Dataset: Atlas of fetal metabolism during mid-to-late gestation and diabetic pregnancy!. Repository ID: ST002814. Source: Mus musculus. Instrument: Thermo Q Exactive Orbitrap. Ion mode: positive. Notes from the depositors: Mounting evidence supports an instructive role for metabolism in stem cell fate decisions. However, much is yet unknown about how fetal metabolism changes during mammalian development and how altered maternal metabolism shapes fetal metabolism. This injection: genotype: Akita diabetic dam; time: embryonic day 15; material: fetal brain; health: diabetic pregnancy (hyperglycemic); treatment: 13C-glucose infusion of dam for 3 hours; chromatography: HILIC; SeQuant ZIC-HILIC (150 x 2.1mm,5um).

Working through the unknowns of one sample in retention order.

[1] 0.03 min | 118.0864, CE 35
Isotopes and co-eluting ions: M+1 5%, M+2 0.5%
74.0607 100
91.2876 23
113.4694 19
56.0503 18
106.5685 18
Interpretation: Ion formula probably C5H12NO2+.
Annotated peaks: m/z 56.0503 C3H6N+ (C2H6O2 lost); m/z 74.0607 C3H8NO+ (C2H4O lost)

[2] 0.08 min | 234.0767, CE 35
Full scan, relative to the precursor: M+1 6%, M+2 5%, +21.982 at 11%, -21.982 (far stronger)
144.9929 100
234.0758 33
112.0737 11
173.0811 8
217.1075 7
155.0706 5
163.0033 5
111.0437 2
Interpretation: [M+Na]+ of C7H17NO4S; best candidate, uncertain: C[N+](C)(CCO)CCCS(=O)(=O)[O-]. Likely class: Organic sulfonic acids and derivatives.
Chance of each structure for C7H17NO4S [M+Na]+: C[N+](C)(CCO)CCCS(=O)(=O)[O-]: 0.59; other: 0.41
Annotated peaks: m/z 112.0737 C4H11NNaO+ (C3H6O3S lost); m/z 144.9929 C3H6NaO3S+ (C4H11NO lost); m/z 163.0033 C3H8NaO4S+ (C4H9N lost); m/z 234.0758 precursor

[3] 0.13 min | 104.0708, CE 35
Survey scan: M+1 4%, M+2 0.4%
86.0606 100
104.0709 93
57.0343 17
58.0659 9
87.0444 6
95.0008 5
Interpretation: Tentatively 3-aminoisobutanoic acid, CC(CN)C(=O)O or a related isomer (C4H9NO2, [M+H]+).
Chance of each structure for C4H9NO2 [M+H]+: 3-aminoisobutanoic acid, CC(CN)C(=O)O: 0.40; other: 0.60
Annotated peaks: m/z 57.0343 C3H5O+ (CH5NO lost); m/z 58.0659 C3H8N+ (CH2O2 lost); m/z 86.0606 C4H8NO+ (H2O lost); m/z 87.0444 C4H7O2+ (NH3 lost); m/z 104.0709 precursor
